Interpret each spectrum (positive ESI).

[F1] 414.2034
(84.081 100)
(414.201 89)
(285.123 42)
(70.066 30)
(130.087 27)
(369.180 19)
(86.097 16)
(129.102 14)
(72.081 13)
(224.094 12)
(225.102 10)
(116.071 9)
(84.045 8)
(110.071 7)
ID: Fragments with one fitting formula: 130.087 C6H12NO2+, 116.071 C5H10NO2+, 110.071 C5H8N3+, 86.097 C5H12N+, 84.081 C5H10N+, 84.045 C4H6NO+, 72.081 C4H10N+, 70.066 C4H8N+. Possible markers: 86.097 (leucine or isoleucine immonium), 84.081 (lysine or pipecolate immonium), 70.066 (proline immonium). tR 0.5 min.

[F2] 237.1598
(220.133 100) [C13H18NO2+]
(72.081 57) [C4H10N+]
(237.160 42) [C13H21N2O2+ precursor]
(107.049 42) [C7H7O+]
(120.081 28) [C8H10N+]
(149.060 17) [C9H9O2+]
(84.081 14) [C5H10N+]
(221.137 7)
(108.045 6) [C6H6NO+]
(192.102 6) [C11H14NO2+]
(148.112 6) [C10H14N+]
(86.097 4) [C5H12N+]
ID: Tentatively N-(4-aminobutyl)-3-(4-hydroxyphenyl)propanimidic acid, NCCCCNC(=O)CCc1ccc(O)cc1 (C13H20N2O2, [M+H]+). Confidence 0.62. tR 0.6 min.
Ranked candidates for C13H20N2O2 [M+H]+: N-(4-aminobutyl)-3-(4-hydroxyphenyl)propanimidic acid, NCCCCNC(=O)CCc1ccc(O)cc1 62%; N-(4-aminobutyl)-3-(2-hydroxyphenyl)propanamide, NCCCCNC(=O)CCc1ccccc1O 4%; none of these 34%

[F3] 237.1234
(148.112 100) [C10H14N+]
(175.123 96) [C11H15N2+]
(220.133 60)
(72.081 35) [C4H10N+]
(107.049 26) [C7H7O+]
(84.081 20) [C5H10N+]
(158.096 19) [C11H12N+]
(94.066 10) [C6H8N+]
(149.060 10) [C9H9O2+]
(120.081 9) [C8H10N+]
(176.107 8) [C11H14NO+]
(134.097 6) [C9H12N+]
(176.126 5)
(82.066 5) [C5H8N+]
ID: Composition C12H17N2O3+; not identified further. Confidence 1.00. tR 0.6 min.
Ranked candidates for C12H18N2O4 [M+H-H2O]+: pyrraline, NC(CCCCn1c(C=O)ccc1CO)C(=O)O 25%; none of these 75%

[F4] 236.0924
(236.091 100) [C12H14NO4+ precursor]
(190.088 79)
(84.081 54) [C5H10N+]
(142.086 48)
(70.066 41) [C4H8N+]
(176.072 28)
(98.060 26) [C5H8NO+]
(72.081 24) [C4H10N+]
(206.117 21)
(133.032 20)
(174.091 19) [C11H12NO+]
(86.097 18)
(120.081 16) [C8H10N+]
(136.076 16) [C8H10NO+]
ID: Likely formula C12H13NO4 ([M+H]+, ion C12H14NO4+). Confidence 0.81. tR 0.5 min.

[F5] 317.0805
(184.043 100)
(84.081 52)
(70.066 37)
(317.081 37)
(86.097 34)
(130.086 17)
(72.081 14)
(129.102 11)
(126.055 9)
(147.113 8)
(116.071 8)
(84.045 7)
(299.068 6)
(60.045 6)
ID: Fragments with one fitting formula: 147.113 C6H15N2O2+, 130.086 C6H12NO2+, 129.102 C6H13N2O+, 126.055 C6H8NO2+, 116.071 C5H10NO2+, 86.097 C5H12N+, 84.081 C5H10N+, 84.045 C4H6NO+, 72.081 C4H10N+, 70.066 C4H8N+, 60.045 C2H6NO+. Possible markers: 86.097 (leucine or isoleucine immonium), 84.081 (lysine or pipecolate immonium), 70.066 (proline immonium). Ranked ion formulas (unconfirmed): C12H17N2O6S+ 0.43. tR 0.6 min.

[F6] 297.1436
(84.081 100) [C5H10N+]
(297.145 62) [C14H21N2O5+ precursor]
(70.066 37) [C4H8N+]
(120.081 25) [C8H10N+]
(72.081 23) [C4H10N+]
(136.076 20) [C8H10NO+]
(110.072 19)
(130.086 18) [C6H12NO2+]
(129.102 16) [C6H13N2O+]
(86.097 15) [C5H12N+]
(182.081 12) [C9H12NO3+]
(116.071 11) [C5H10NO2+]
(251.102 11) [C12H15N2O4+]
(192.101 11)
ID: Tentative composition C14H21N2O5+. Confidence 0.54. tR 0.5 min.

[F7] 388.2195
(84.045 100) [C4H6NO+]
(129.066 95) [C5H9N2O2+]
(86.097 90) [C5H12N+]
(240.098 81) [C10H14N3O4+]
(370.209 58) [C16H28N5O5+]
(84.081 50) [C5H10N+]
(70.066 47) [C4H8N+]
(211.119 40)
(132.102 39) [C6H14NO2+]
(128.082 35) [C5H10N3O+]
(72.081 35) [C4H10N+]
(239.113 34) [C10H15N4O3+]
(83.061 33) [C4H7N2+]
(243.132 29) [C9H17N5O3+•]
ID: Tentatively Gln-Gln-Leu, CC(C)CC(NC(=O)C(CCC(N)=O)NC(=O)C(N)CCC(N)=O)C(=O)O or a related isomer (C16H29N5O6, [M+H]+). Confidence 0.51. tR 0.7 min.
Ranked candidates for C16H29N5O6 [M+H]+: Gln-Gln-Leu, CC(C)CC(NC(=O)C(CCC(N)=O)NC(=O)C(N)CCC(N)=O)C(=O)O 43%; Gln-Gln-Ile, CCC(C)C(NC(=O)C(CCC(N)=O)NC(=O)C(N)CCC(N)=O)C(=O)O 10%; none of these 47%

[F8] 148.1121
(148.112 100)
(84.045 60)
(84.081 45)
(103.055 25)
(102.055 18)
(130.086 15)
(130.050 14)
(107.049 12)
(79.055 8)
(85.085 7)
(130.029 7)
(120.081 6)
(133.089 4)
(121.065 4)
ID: Tentative composition C10H14N+. The call may need more than this one scan. tR 0.5 min.

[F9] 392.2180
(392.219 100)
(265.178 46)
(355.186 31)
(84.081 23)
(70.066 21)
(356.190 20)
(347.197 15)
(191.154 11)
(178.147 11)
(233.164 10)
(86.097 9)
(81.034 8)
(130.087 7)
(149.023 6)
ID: Losses from the precursor: CH3NO to 347.197. Fragments with one fitting formula: 130.087 C6H12NO2+, 86.097 C5H12N+, 84.081 C5H10N+, 81.034 C5H5O+, 70.066 C4H8N+. Possible markers: 86.097 (leucine or isoleucine immonium), 84.081 (lysine or pipecolate immonium), 70.066 (proline immonium). tR 0.6 min.

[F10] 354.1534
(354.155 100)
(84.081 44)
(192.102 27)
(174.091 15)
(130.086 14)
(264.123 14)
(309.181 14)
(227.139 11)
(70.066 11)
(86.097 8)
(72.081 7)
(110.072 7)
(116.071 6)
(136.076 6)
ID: Losses from the precursor: C6H10O5 to 192.102, C6H12O6 to 174.091. Fragments with one fitting formula: 136.076 C8H10NO+, 116.071 C5H10NO2+, 110.072 C5H8N3+, 86.097 C5H12N+, 84.081 C5H10N+, 72.081 C4H10N+, 70.066 C4H8N+. Possible markers: 110.072 (histidine immonium), 86.097 (leucine or isoleucine immonium), 84.081 (lysine or pipecolate immonium). tR 0.5 min.

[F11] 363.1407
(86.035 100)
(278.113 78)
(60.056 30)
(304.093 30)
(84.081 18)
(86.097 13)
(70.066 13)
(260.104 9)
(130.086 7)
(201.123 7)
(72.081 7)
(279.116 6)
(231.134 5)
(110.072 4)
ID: Fragments with one fitting formula: 86.097 C5H12N+, 84.081 C5H10N+, 72.081 C4H10N+, 70.066 C4H8N+. Possible markers: 84.081 (lysine or pipecolate immonium). tR 0.6 min.

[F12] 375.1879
(147.076 100) [C5H11N2O3+]
(84.081 92) [C5H10N+]
(86.097 81) [C5H12N+]
(130.050 67) [C5H8NO3+]
(201.123 53) [C9H17N2O3+]
(129.102 37) [C6H13N2O+]
(147.113 36) [C6H15N2O2+]
(70.066 33) [C4H8N+]
(130.086 32) [C6H12NO2+]
(84.045 31) [C4H6NO+]
(72.081 25) [C4H10N+]
(102.055 13) [C4H8NO2+]
(101.071 13) [C4H9N2O+]
(229.117 13)
ID: Tentatively Leu-Asp-Gln, CC(C)CC(N)C(=O)NC(CC(=O)O)C(=O)NC(CCC(N)=O)C(=O)O or a related isomer (C15H26N4O7, [M+H]+). Confidence 0.51. tR 0.5 min.

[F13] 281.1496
(72.081 100) [C4H10N+]
(281.150 98) [C14H21N2O4+ precursor]
(136.076 71) [C8H10NO+]
(84.081 49) [C5H10N+]
(120.081 23) [C8H10N+]
(70.066 18) [C4H8N+]
(235.144 16) [C13H19N2O2+]
(86.097 13) [C5H12N+]
(182.082 13) [C9H12NO3+]
(235.179 11)
(130.086 11) [C6H12NO2+]
(116.071 9) [C5H10NO2+]
(137.079 8)
(195.113 7) [C10H15N2O2+]
ID: Likely Val-Tyr, CC(C)C(N)C(=O)NC(Cc1ccc(O)cc1)C(=O)O or a close isomer (C14H20N2O4, [M+H]+). Confidence 0.70. tR 0.6 min.
Ranked candidates for C14H20N2O4 [M+H]+: Val-Tyr, CC(C)C(N)C(=O)NC(Cc1ccc(O)cc1)C(=O)O 70%; none of these 30%

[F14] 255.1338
(84.081 100) [C5H10N+]
(70.066 45) [C4H8N+]
(89.042 33)
(86.097 26) [C5H12N+]
(149.071 23) [C8H9N2O+]
(239.102 21)
(194.117 20) [C11H16NO2+]
(110.071 19)
(126.055 18) [C6H8NO2+]
(210.111 18)
(203.082 17) [C11H11N2O2+]
(84.045 14) [C4H6NO+]
(72.082 14) [C4H10N+]
(112.076 14) [C6H10NO+]
ID: Likely formula C12H18N2O4 ([M+H]+, ion C12H19N2O4+). A better scan would help confirm this. Confidence 0.85. tR 0.5 min.
Ranked candidates for C12H18N2O4 [M+H]+: Furosine, NC(CCCCNCC(=O)c1ccco1)C(=O)O 8%; Pyridosine, Cc1cc(=O)c(O)cn1CCCCC(N)C(=O)O 5%; none of these 87%

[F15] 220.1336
(90.055 100) [C3H8NO2+]
(60.045 76) [C2H6NO+]
(107.049 74) [C7H7O+]
(132.102 71) [C6H14NO2+]
(220.134 71) [C13H18NO2+ precursor]
(175.123 67)
(175.087 60)
(86.097 54) [C5H12N+]
(158.096 46) [C11H12N+]
(84.081 37) [C5H10N+]
(173.129 36)
(202.107 29)
(72.082 27) [C4H10N+]
(94.066 26) [C6H8N+]
ID: Tentative composition C13H18NO2+. Another ion of the same compound would help confirm this. Confidence 0.53. tR 0.6 min.

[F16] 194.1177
(194.118 100) [C11H16NO2+ precursor]
(135.044 32) [C8H7O2+]
(153.054 13)
(58.066 9) [C3H8N+]
(176.107 6) [C11H14NO+]
(84.081 5) [C5H10N+]
(125.060 5) [C7H9O2+]
(148.112 4) [C10H14N+]
(107.049 3) [C7H7O+]
(70.066 2) [C4H8N+]
(148.076 2) [C9H10NO+]
(136.048 2)
(133.029 2)
(123.055 2)
ID: Likely formula C11H15NO2 ([M+H]+, ion C11H16NO2+). Confidence 0.80. tR 0.6 min.

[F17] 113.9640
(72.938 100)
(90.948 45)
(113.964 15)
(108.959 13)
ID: Likely iron adduct ion: FeC2H4NO+. Confidence 0.97. tR 0.6 min.

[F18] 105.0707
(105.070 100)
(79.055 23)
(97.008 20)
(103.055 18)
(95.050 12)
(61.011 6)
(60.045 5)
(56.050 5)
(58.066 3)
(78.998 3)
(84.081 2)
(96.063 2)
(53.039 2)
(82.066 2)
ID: Fragments with one fitting formula: 103.055 C8H7+, 79.055 C6H7+, 53.039 C4H5+. tR 0.7 min.

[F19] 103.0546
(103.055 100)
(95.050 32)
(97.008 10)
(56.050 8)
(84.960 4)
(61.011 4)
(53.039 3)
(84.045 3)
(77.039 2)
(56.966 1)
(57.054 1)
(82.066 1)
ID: Tentative composition C8H7+. The call may need more than this one scan. tR 0.5 min.

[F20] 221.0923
(175.087 100) [C10H11N2O+]
(90.055 54) [C3H8NO2+]
(158.060 36) [C10H8NO+]
(221.093 23) [C11H13N2O3+ precursor]
(130.065 18) [C9H8N+]
(202.107 15)
(202.144 13)
(184.097 11)
(157.076 10) [C10H9N2+]
(95.050 9) [C6H7O+]
(84.081 9) [C5H10N+]
(116.034 9) [C4H6NO3+]
(70.066 8) [C4H8N+]
(132.045 8) [C8H6NO+]
ID: Tentatively Oxindolylalanine, NC(CC1C(=O)Nc2ccccc21)C(=O)O (C11H12N2O3, [M+H]+). Confidence 0.54. tR 0.5 min.
Ranked candidates for C11H12N2O3 [M+H]+: Oxindolylalanine, NC(CC1C(=O)Nc2ccccc21)C(=O)O 54%; 2-(3-amino-2-oxo-3,4-dihydro-1H-quinolin-4-yl)acetic acid, NC1C(=O)Nc2ccccc2C1CC(=O)O 4%; 2-amino-3-(3-hydroxyindol-3-yl)propanoic acid, NC(CC1(O)C=Nc2ccccc21)C(=O)O 4%; O=C(O)C1CC2(O)c3ccccc3NC2N1 4%; none of these 34%

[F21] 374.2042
(132.077 100) [C4H10N3O2+]
(87.056 73) [C3H7N2O+]
(243.110 55) [C9H15N4O4+]
(84.081 54) [C5H10N+]
(226.082 47) [C9H12N3O4+]
(86.097 45) [C5H12N+]
(209.056 38)
(70.066 30) [C4H8N+]
(84.045 28) [C4H6NO+]
(115.050 27) [C4H7N2O2+]
(122.072 21) [C6H8N3+]
(294.144 20) [C14H20N3O4+]
(130.086 20) [C6H12NO2+]
(281.113 19) [C13H17N2O5+]
ID: Tentatively Asn-Gln-Ile, CCC(C)C(NC(=O)C(CCC(N)=O)NC(=O)C(N)CC(N)=O)C(=O)O or a related isomer (C15H27N5O6, [M+H]+). Confidence 0.51. tR 0.6 min.
Ranked candidates for C15H27N5O6 [M+H]+: Asn-Gln-Ile, CCC(C)C(NC(=O)C(CCC(N)=O)NC(=O)C(N)CC(N)=O)C(=O)O 20%; Asn-Gln-Leu, CC(C)CC(NC(=O)C(CCC(N)=O)NC(=O)C(N)CC(N)=O)C(=O)O 11%; none of these 69%

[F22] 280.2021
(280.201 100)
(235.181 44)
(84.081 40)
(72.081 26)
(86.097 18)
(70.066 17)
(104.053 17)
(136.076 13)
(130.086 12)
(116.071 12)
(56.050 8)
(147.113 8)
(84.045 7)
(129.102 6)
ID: Losses from the precursor: CH3NO to 235.181. Fragments with one fitting formula: 147.113 C6H15N2O2+, 130.086 C6H12NO2+, 129.102 C6H13N2O+, 116.071 C5H10NO2+, 86.097 C5H12N+, 84.081 C5H10N+, 84.045 C4H6NO+, 72.081 C4H10N+, 70.066 C4H8N+, 56.050 C3H6N+. Possible markers: 86.097 (leucine or isoleucine immonium), 84.081 (lysine or pipecolate immonium), 84.045 (glutamate or glutamine fragment). Ranked ion formulas (unconfirmed): C15H26N3O2+ 0.21. tR 0.7 min.

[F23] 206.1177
(206.117 100) [C12H16NO2+ precursor]
(107.050 28) [C7H7O+]
(84.081 12) [C5H10N+]
(178.050 7)
(149.060 6) [C9H9O2+]
(110.071 5)
(108.045 4) [C6H6NO+]
(160.039 4)
(100.076 4) [C5H10NO+]
(81.034 4) [C5H5O+]
(72.081 4) [C4H10N+]
(70.066 3) [C4H8N+]
(162.055 3) [C9H8NO2+]
(135.091 3)
ID: Likely formula C12H15NO2 ([M+H]+, ion C12H16NO2+). A better scan would help confirm this. Confidence 0.81. tR 0.6 min.

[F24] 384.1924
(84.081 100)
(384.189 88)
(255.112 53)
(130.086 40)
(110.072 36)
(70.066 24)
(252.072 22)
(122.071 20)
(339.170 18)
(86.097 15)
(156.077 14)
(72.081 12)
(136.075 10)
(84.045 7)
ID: Fragments with one fitting formula: 156.077 C6H10N3O2+, 122.071 C6H8N3+, 110.072 C5H8N3+, 86.097 C5H12N+, 84.081 C5H10N+, 84.045 C4H6NO+, 72.081 C4H10N+, 70.066 C4H8N+. Possible markers: 110.072 (histidine immonium), 84.081 (lysine or pipecolate immonium), 70.066 (proline immonium). tR 0.5 min.

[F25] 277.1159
(277.115 100) [C12H18N2NaO4+ precursor]
(232.094 47) [C11H15NNaO3+]
(84.081 41) [C5H10N+]
(70.066 20) [C4H8N+]
(120.081 15) [C8H10N+]
(129.102 12) [C6H13N2O+]
(130.086 12) [C6H12NO2+]
(86.097 10) [C5H12N+]
(148.112 10) [C10H14N+]
(259.106 10) [C12H16N2NaO3+]
(72.081 8) [C4H10N+]
(136.075 7) [C8H10NO+]
(206.117 6)
(218.083 5)
ID: Likely formula C12H18N2O4 ([M+Na]+, ion C12H18N2NaO4+). A better scan would help confirm this. Confidence 0.83. tR 0.6 min.

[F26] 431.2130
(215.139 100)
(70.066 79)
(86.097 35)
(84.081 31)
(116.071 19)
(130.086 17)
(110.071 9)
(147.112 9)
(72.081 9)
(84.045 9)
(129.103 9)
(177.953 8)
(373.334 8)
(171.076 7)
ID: Fragments with one fitting formula: 171.076 C7H11N2O3+, 130.086 C6H12NO2+, 129.103 C6H13N2O+, 116.071 C5H10NO2+, 110.071 C5H8N3+, 86.097 C5H12N+, 84.081 C5H10N+, 84.045 C4H6NO+, 72.081 C4H10N+, 70.066 C4H8N+. Possible markers: 86.097 (leucine or isoleucine immonium), 84.081 (lysine or pipecolate immonium), 70.066 (proline immonium). Ranked ion formulas (unconfirmed): C18H31N4O8+ 0.23. tR 0.7 min.

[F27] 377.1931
(311.160 100) [C15H23N2O5+]
(86.097 52) [C5H12N+]
(84.081 46) [C5H10N+]
(341.171 29) [C16H25N2O6+]
(70.066 29) [C4H8N+]
(201.122 25)
(132.102 19) [C6H14NO2+]
(215.139 15) [C10H19N2O3+]
(299.160 15) [C14H23N2O5+]
(116.071 14) [C5H10NO2+]
(130.086 14) [C6H12NO2+]
(140.071 14) [C7H10NO2+]
(72.081 12) [C4H10N+]
(84.045 12) [C4H6NO+]
ID: Tentative composition C16H29N2O8+. Confidence 0.72. tR 0.6 min.

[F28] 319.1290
(301.118 100) [C16H17N2O4+]
(211.086 89) [C13H11N2O+]
(319.129 75) [C16H19N2O5+ precursor]
(84.081 25) [C5H10N+]
(223.087 14) [C14H11N2O+]
(86.097 12) [C5H12N+]
(70.066 11) [C4H8N+]
(302.119 9)
(130.087 9) [C6H12NO2+]
(201.123 7)
(72.081 6) [C4H10N+]
(212.090 5)
(116.071 5) [C5H10NO2+]
(283.108 5) [C16H15N2O3+]
ID: Likely formula C16H18N2O5 ([M+H]+, ion C16H19N2O5+). Confidence 0.79. tR 0.6 min.
Ranked candidates for C16H18N2O5 [M+H]+: 1-(9H-pyrido[3,4-b]indol-1-yl)pentane-1,2,3,4,5-pentol, OCC(O)C(O)C(O)C(O)c1nccc2c1[nH]c1ccccc12 (in silico) 11%; OCc1cc2c([nH]c3ccccc32)c(C(O)C(O)C(O)CO)n1 6%; 1-(1H-perimidin-2-yl)pentane-1,2,3,4,5-pentol, OCC(O)C(O)C(O)C(O)C1=Nc2cccc3cccc(c23)N1 4%; none of these 79%

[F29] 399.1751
(70.066 100) [C4H8N+]
(315.170 64)
(84.081 45) [C5H10N+]
(110.072 22)
(86.097 21) [C5H12N+]
(72.082 21) [C4H10N+]
(130.086 14) [C6H12NO2+]
(220.133 14) [C13H18NO2+]
(218.118 13) [C13H16NO2+]
(148.112 13) [C10H14N+]
(399.174 12) [C16H28N2NaO8+ precursor]
(381.203 12)
(345.181 9)
(149.060 9) [C9H9O2+]
ID: Tentative composition C16H28N2NaO8+. Another ion of the same compound would help confirm this. Confidence 0.53. tR 0.7 min.

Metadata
Species: Rattus norvegicus
Instrument: Q Exactive
Run details: treatment: control diet; extract: methanol-water methanol-water (1:1); latitude and longitude as deposited: 42.06 N, 87.67 W; material: feces; time: time point 1; method: C18 reverse phase, positive mode, Q Exactive; strain: Sprague Dawley
Study: ONR Primary - Stool and Plasma
Repository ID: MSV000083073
